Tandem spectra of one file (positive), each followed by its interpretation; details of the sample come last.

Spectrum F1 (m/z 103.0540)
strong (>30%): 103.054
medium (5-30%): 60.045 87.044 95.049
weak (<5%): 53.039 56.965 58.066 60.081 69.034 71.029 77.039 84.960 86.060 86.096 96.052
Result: Fragments with one fitting formula: 77.039 C6H5+. Retention 0.4 min.

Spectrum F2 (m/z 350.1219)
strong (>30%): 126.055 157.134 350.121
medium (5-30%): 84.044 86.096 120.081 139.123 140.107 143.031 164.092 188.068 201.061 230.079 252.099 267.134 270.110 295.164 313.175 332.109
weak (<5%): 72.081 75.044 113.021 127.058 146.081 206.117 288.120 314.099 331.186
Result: Ion formula probably C15H21NNaO7+. A better scan would help confirm this. Retention 0.5 min.
Peak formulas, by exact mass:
72.081 C4H10N+
75.044 C3H7O2+
84.044 C4H6NO+
86.096 C5H12N+
113.021 C3H6NaO3+
120.081 C8H10N+
126.055 C6H8NO2+
140.107 C8H14NO+
143.031 C4H8NaO4+
146.081 C6H12NO3+
164.092 C6H14NO4+
188.068 C9H11NNaO2+
206.117 C12H16NO2+
230.079 C11H13NNaO3+
270.110 C14H17NNaO3+ loss of CH4O4
288.120 C14H19NNaO4+ loss of CH2O3
332.109 C15H19NNaO6+ loss of H2O
350.121 C15H21NNaO7+ precursor

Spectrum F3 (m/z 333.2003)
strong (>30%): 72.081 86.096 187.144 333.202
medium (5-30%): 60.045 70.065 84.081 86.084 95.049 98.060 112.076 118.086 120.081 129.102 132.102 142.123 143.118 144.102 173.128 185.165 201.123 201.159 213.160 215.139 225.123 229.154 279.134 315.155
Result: Fragments with one fitting formula: 144.102 C7H14NO2+, 143.118 C7H15N2O+, 142.123 C8H16NO+, 132.102 C6H14NO2+, 129.102 C6H13N2O+, 120.081 C8H10N+, 118.086 C5H12NO2+, 112.076 C6H10NO+, 98.060 C5H8NO+, 95.049 C6H7O+, 86.096 C5H12N+, 84.081 C5H10N+, 72.081 C4H10N+, 70.065 C4H8N+, 60.045 C2H6NO+. Commonly read as 86.096 (leucine or isoleucine immonium), though other structures fit. Candidate ion formulas, none certain: C15H29N2O6+ 0.12. Retention 0.5 min.

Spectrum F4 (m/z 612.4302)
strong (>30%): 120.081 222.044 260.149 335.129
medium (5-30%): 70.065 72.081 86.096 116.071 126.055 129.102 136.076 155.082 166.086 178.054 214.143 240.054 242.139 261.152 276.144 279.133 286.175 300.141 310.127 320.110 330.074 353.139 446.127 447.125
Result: Fragments with one fitting formula: 155.082 C7H11N2O2+, 136.076 C8H10NO+, 126.055 C6H8NO2+, 120.081 C8H10N+, 116.071 C5H10NO2+, 86.096 C5H12N+, 72.081 C4H10N+, 70.065 C4H8N+. Commonly read as 120.081 (phenylalanine immonium), 86.096 (leucine or isoleucine immonium), though other structures fit. Retention 0.5 min.

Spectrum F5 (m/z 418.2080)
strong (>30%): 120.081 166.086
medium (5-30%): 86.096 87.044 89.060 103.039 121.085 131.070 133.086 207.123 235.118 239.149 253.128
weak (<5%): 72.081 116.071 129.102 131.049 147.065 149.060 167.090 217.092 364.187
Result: Fragments with one fitting formula: 131.070 C6H11O3+, 120.081 C8H10N+, 103.039 C4H7O3+, 89.060 C4H9O2+, 87.044 C4H7O2+, 86.096 C5H12N+. Commonly read as 120.081 (phenylalanine immonium), 89.060 (polyethylene glycol unit), though other structures fit. Candidate ion formulas, none certain: C19H32NO9+ 0.19. Retention 0.5 min.

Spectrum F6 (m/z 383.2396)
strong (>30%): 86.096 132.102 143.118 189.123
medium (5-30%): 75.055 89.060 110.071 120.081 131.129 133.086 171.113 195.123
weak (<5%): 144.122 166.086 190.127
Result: Fragments with one fitting formula: 171.113 C8H15N2O2+, 143.118 C7H15N2O+, 132.102 C6H14NO2+, 131.129 C5H15N4+, 120.081 C8H10N+, 110.071 C5H8N3+, 89.060 C4H9O2+, 86.096 C5H12N+, 75.055 C2H7N2O+. Commonly read as 86.096 (leucine or isoleucine immonium), though other structures fit. Candidate ion formulas, none certain: C17H31N6O4+ 0.10. Retention 0.5 min.

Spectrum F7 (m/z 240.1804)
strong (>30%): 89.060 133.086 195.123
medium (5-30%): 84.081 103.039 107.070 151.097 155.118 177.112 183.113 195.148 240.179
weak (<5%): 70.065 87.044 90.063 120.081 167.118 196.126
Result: Likely 3,6,9,12-Tetraoxatetradecan-1-ol, CCOCCOCCOCCOCCO (C10H22O5, [M+NH4]+). Class: Organooxygen compounds. Retention 0.5 min.
Peak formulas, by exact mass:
87.044 C4H7O2+
89.060 C4H9O2+
103.039 C4H7O3+
107.070 C4H11O3+ (piece *OCCOCCO)
151.097 C6H15O4+ (piece *OCCOCCOCCO)
177.112 C8H17O4+ loss of C2H9NO
195.123 C8H19O5+ loss of C2H7N
240.179 C10H26NO5+ precursor
Possible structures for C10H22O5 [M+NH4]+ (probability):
3,6,9,12-Tetraoxatetradecan-1-ol, CCOCCOCCOCCOCCO (0.70)
other (0.30)

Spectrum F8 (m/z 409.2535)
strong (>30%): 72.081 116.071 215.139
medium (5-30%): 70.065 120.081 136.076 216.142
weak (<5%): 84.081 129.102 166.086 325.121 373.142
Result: Fragments with one fitting formula: 136.076 C8H10NO+, 120.081 C8H10N+, 116.071 C5H10NO2+, 72.081 C4H10N+, 70.065 C4H8N+. Candidate ion formulas, none certain: C18H37N2O8+ 0.18. Retention 0.5 min.

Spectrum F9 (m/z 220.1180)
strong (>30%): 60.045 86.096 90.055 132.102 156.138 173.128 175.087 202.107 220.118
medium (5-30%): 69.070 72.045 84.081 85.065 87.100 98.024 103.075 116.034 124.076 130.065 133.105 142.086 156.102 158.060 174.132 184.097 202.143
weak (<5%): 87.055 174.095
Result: Likely pantothenic acid, CC(C)(CO)C(O)C(=O)NCCC(=O)O (C9H17NO5, [M+H]+). Retention 0.5 min.
Peak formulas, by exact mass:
60.045 C2H6NO+
69.070 C5H9+
72.045 C3H6NO+
84.081 C5H10N+
85.065 C5H9O+
86.096 C5H12N+
90.055 C3H8NO2+
98.024 C4H4NO2+
103.075 C5H11O2+ (piece *C(O)C(C)(C)CO)
116.034 C4H6NO3+ (piece *C(=O)NCCC(=O)O)
124.076 C7H10NO+ loss of C2H8O4
130.065 C9H8N+ loss of H10O5
132.102 C6H14NO2+ loss of C3H4O3
142.086 C7H12NO2+ loss of C2H6O3
156.102 C8H14NO2+ loss of CH2O2 + H2O
184.097 C9H14NO3+ loss of 2 H2O
202.107 C9H16NO4+ loss of H2O
220.118 C9H18NO5+ precursor
Possible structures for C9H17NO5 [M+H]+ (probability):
pantothenic acid, CC(C)(CO)C(O)C(=O)NCCC(=O)O (0.81)
other (0.19)

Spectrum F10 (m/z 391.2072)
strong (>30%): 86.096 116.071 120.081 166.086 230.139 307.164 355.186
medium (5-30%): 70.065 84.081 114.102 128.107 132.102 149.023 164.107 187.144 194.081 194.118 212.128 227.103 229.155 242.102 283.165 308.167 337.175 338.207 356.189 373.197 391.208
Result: Likely formula C17H30N2O8 ([M+H]+, ion C17H31N2O8+). Class: Carboxylic acids and derivatives. A better scan would help confirm this. Retention 0.5 min.
Peak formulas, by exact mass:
70.065 C4H8N+
84.081 C5H10N+
86.096 C5H12N+
116.071 C5H10NO2+
120.081 C8H10N+
128.107 C7H14NO+
132.102 C6H14NO2+
149.023 C8H5O3+
164.107 C10H14NO+
166.086 C9H12NO2+
187.144 C9H19N2O2+
194.081 C10H12NO3+
194.118 C11H16NO2+
212.128 C11H18NO3+
227.103 C10H15N2O4+
229.155 C11H21N2O3+
230.139 C11H20NO4+
242.102 C11H16NO5+
283.165 C14H23N2O4+
307.164 C16H23N2O4+ loss of CH8O4
337.175 C17H25N2O5+ loss of 3 H2O
355.186 C17H27N2O6+ loss of 2 H2O
373.197 C17H29N2O7+ loss of H2O
391.208 C17H31N2O8+ precursor

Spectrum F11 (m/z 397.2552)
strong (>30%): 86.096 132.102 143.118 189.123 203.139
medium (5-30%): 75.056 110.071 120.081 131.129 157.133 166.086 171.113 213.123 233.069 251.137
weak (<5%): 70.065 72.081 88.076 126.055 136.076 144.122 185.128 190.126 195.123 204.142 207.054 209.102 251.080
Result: Ion formula probably C18H33N6O4+. The call may need more than this one scan. Retention 0.5 min.
Peak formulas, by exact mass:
70.065 C4H8N+
75.056 C2H7N2O+
86.096 C5H12N+
110.071 C5H8N3+
120.081 C8H10N+
126.055 C6H8NO2+
131.129 C5H15N4+
132.102 C6H14NO2+
136.076 C8H10NO+
143.118 C7H15N2O+
157.133 C8H17N2O+
166.086 C9H12NO2+
171.113 C8H15N2O2+
185.128 C9H17N2O2+
189.123 C8H17N2O3+
203.139 C9H19N2O3+
213.123 C10H17N2O3+

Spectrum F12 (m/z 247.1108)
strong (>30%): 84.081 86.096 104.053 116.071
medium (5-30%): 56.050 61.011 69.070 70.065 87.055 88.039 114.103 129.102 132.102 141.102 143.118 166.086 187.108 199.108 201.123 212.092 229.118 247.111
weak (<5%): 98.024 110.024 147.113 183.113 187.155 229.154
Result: Tentatively Methionylproline, CSCCC(N)C(=O)N1CCCC1C(=O)O or a related isomer (C10H18N2O3S, [M+H]+). Class: Carboxylic acids and derivatives. Retention 0.6 min.
Peak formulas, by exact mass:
56.050 C3H6N+
61.011 C2H5S+
69.070 C5H9+
70.065 C4H8N+
84.081 C5H10N+
86.096 C5H12N+
87.055 C3H7N2O+
88.039 C3H6NO2+
98.024 C4H4NO2+
104.053 C4H10NS+
110.024 C5H4NO2+
116.071 C5H10NO2+
129.102 C6H13N2O+
132.102 C6H14NO2+
141.102 C7H13N2O+
143.118 C7H15N2O+
147.113 C6H15N2O2+ loss of C4H4OS
166.086 C9H12NO2+ loss of CH7NOS
183.113 C9H15N2O2+ loss of CH4OS
187.108 C8H15N2O3+ loss of C2H4S
199.108 C9H15N2O3+ loss of CH4S
201.123 C9H17N2O3+ loss of CH2S
247.111 C10H19N2O3S+ precursor
Possible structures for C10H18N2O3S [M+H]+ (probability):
Methionylproline, CSCCC(N)C(=O)N1CCCC1C(=O)O (0.66)
other (0.34)

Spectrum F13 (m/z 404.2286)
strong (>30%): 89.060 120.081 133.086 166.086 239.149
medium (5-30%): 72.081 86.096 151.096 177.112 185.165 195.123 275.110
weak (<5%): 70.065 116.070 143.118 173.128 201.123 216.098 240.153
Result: Fragments with one fitting formula: 120.081 C8H10N+, 89.060 C4H9O2+, 86.096 C5H12N+, 72.081 C4H10N+. Commonly read as 120.081 (phenylalanine immonium), 89.060 (polyethylene glycol unit), 86.096 (leucine or isoleucine immonium), though other structures fit. Candidate ion formulas, none certain: C19H34NO8+ 0.37. Retention 0.6 min.

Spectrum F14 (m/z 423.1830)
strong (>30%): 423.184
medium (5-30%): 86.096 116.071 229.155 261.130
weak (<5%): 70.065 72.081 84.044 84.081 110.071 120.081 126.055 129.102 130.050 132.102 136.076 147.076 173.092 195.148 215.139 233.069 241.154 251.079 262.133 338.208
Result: Losses from the precursor: C6H10O5 to 261.130. Fragments with one fitting formula: 136.076 C8H10NO+, 132.102 C6H14NO2+, 126.055 C6H8NO2+, 120.081 C8H10N+, 116.071 C5H10NO2+, 110.071 C5H8N3+, 86.096 C5H12N+, 84.081 C5H10N+, 72.081 C4H10N+, 70.065 C4H8N+. Commonly read as 86.096 (leucine or isoleucine immonium), though other structures fit. Candidate ion formulas, none certain: C14H27N6O9+ 0.12. Retention 0.6 min.

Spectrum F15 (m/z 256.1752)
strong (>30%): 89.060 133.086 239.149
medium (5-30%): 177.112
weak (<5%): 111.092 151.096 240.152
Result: [M+NH4]+ of C10H22O6; probably pentaethylene glycol, OCCOCCOCCOCCOCCO or a near isomer. Class: Organooxygen compounds. Retention 0.6 min.
Peak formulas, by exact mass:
89.060 C4H9O2+
151.096 C6H15O4+
177.112 C8H17O4+ loss of C2H9NO2
239.149 C10H23O6+ loss of NH3
Possible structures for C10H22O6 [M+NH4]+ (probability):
pentaethylene glycol, OCCOCCOCCOCCOCCO (0.46)
other (0.54)

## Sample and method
Organism or sample type: Homo sapiens
Instrument: Q Exactive
Study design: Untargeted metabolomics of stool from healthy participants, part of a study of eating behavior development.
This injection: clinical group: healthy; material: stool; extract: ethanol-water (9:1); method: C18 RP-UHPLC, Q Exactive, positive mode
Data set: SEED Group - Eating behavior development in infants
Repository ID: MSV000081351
